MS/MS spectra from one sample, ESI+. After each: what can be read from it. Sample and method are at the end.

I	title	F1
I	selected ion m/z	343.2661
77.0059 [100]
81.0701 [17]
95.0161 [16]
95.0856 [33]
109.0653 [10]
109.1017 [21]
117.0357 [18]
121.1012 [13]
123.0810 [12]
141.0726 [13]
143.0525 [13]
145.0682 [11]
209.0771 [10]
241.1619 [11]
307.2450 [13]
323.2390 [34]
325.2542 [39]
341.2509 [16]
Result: Candidate ion formulas, none certain: C20H39O2S+, score 0.18. Mass differences fit H2O to 325.2542, 2 H2O to 307.2450. Fragments with one fitting formula: 109.1017 C8H13+, 109.0653 C7H9O+, 95.0856 C7H11+, 81.0701 C6H9+. Retention time: 6.2 min.

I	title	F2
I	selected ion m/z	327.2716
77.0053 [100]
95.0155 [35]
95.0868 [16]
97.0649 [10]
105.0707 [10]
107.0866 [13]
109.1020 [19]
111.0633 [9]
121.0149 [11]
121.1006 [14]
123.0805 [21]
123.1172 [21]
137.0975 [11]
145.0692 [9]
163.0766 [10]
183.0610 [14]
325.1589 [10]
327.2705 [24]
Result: Fragments with one fitting formula: 123.1172 C9H15+, 109.1020 C8H13+, 107.0866 C8H11+, 105.0707 C8H9+. Retention time: 6.3 min.

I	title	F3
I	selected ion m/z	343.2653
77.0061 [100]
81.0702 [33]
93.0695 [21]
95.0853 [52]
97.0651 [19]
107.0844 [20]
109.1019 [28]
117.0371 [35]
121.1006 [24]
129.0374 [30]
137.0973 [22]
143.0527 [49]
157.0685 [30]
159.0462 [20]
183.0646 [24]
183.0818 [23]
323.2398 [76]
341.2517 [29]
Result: Fragments with one fitting formula: 109.1019 C8H13+, 95.0853 C7H11+, 93.0695 C7H9+, 81.0702 C6H9+. Retention time: 7.1 min.

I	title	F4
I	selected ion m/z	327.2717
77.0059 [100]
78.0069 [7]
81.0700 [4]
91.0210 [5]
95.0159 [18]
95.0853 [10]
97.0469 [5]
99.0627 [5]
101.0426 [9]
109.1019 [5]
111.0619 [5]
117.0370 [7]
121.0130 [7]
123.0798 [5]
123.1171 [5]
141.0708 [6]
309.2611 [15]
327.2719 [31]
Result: Candidate ion formulas, none certain: C20H39OS+, score 0.10. Mass differences fit H2O to 309.2611. Fragments with one fitting formula: 109.1019 C8H13+, 95.0853 C7H11+. Retention time: 7.8 min.

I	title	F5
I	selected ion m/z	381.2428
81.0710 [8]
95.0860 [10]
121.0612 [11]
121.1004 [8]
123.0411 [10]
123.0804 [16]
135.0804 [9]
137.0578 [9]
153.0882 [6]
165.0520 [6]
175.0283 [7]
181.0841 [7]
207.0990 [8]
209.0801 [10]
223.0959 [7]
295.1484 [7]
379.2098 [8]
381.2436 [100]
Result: Ion formula probably C25H33O3+. This scan alone may not settle the call. Retention time: 6.5 min.

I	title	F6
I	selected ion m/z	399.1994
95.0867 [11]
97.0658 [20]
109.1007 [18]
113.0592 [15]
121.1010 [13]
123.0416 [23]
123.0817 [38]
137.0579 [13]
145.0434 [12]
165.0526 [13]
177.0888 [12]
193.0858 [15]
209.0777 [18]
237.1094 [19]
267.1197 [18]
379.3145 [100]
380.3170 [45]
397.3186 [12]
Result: Fragments with one fitting formula: 109.1007 C8H13+, 97.0658 C6H9O+. Retention time: 7.2 min.

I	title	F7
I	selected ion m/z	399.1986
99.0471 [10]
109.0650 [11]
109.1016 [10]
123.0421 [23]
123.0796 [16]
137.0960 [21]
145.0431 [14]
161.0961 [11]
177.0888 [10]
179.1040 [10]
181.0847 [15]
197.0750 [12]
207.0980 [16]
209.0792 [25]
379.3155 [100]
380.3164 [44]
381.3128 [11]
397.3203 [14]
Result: Fragments with one fitting formula: 109.1016 C8H13+. Retention time: 7.2 min.

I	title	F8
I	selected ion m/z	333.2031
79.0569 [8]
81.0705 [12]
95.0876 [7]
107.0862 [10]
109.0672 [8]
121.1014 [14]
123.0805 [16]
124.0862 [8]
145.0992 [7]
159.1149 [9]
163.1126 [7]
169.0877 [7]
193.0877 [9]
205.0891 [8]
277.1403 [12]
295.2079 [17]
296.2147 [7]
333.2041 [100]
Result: Ion formula probably C18H30NaO4+. Estimated probability 0.60. Retention time: 5.7 min.
Peak assignments: 81.0705 = C6H9+; 107.0862 = C8H11+; 163.1126 = C11H15O+; 277.1403 = C14H22NaO4+ (C4H8 lost); 333.2041 = precursor

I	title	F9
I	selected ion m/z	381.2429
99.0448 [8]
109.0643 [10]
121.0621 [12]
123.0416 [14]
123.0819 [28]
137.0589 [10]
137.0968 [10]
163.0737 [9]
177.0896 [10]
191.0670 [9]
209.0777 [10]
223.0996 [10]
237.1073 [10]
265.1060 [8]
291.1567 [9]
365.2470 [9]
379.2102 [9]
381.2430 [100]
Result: Ion formula probably C25H33O3+. Retention time: 6.5 min.

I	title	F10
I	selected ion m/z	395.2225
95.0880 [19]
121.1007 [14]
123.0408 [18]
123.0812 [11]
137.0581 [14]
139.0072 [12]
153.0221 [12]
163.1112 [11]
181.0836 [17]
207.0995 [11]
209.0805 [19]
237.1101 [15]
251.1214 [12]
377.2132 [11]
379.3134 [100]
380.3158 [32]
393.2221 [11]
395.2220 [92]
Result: Mass differences fit H2O to 377.2132. Retention time: 6.2 min.

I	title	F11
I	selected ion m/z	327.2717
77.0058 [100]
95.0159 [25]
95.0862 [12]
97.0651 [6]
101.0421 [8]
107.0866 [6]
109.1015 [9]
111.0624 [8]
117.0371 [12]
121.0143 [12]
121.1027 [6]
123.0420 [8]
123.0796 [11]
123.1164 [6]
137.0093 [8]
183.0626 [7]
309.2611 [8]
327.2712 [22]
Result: Fragments with one fitting formula: 123.1164 C9H15+, 109.1015 C8H13+, 107.0866 C8H11+, 95.0862 C7H11+. Retention time: 7.4 min.

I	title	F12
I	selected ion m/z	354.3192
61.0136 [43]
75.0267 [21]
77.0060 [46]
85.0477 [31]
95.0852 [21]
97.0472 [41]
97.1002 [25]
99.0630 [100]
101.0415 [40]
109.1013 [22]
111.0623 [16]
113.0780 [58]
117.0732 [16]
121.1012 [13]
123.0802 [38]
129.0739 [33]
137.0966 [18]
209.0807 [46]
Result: Fragments with one fitting formula: 109.1013 C8H13+, 97.1002 C7H13+, 95.0852 C7H11+. Retention time: 7.4 min.

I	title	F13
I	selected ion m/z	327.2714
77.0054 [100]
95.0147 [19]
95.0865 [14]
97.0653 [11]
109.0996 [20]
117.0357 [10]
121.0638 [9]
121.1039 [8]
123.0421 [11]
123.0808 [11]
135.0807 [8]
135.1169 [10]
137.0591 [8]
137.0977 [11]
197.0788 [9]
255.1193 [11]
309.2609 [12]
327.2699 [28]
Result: Candidate ion formulas, none certain: C20H39OS+, score 0.08. Mass differences fit H2O to 309.2609. Fragments with one fitting formula: 97.0653 C6H9O+, 95.0865 C7H11+. Retention time: 6.9 min.

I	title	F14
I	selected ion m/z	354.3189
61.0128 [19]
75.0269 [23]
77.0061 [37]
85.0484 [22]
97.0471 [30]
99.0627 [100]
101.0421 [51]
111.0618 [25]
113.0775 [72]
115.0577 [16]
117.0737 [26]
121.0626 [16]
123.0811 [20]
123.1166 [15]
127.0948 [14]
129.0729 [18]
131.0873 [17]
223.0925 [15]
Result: Fragments with one fitting formula: 123.1166 C9H15+. Retention time: 7.5 min.

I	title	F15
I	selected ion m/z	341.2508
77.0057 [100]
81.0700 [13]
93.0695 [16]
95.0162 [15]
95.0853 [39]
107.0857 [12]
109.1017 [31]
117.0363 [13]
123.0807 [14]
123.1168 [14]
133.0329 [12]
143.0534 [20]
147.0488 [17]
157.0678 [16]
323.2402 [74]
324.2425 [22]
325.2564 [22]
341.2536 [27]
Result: Ion formula probably C20H37O2S+. Estimated probability 0.60. Retention time: 6.5 min.
Peak assignments: 77.0057 = C2H5OS+; 81.0700 = C6H9+; 93.0695 = C7H9+; 95.0162 = C2H7O2S+; 95.0853 = C7H11+; 107.0857 = C8H11+; 109.1017 = C8H13+; 117.0363 = C5H9OS+; 123.1168 = C9H15+; 133.0329 = C5H9O2S+; 143.0534 = C7H11OS+; 157.0678 = C8H13OS+; 323.2402 = C20H35OS+ (H2O lost); 341.2536 = precursor

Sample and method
Acquired on: maXis
Run type: blank
Method: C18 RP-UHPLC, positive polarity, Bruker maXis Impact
Data set: CIAO C18-LC-MS/MS Positive Polarity
Tags: fecal, plasma, food
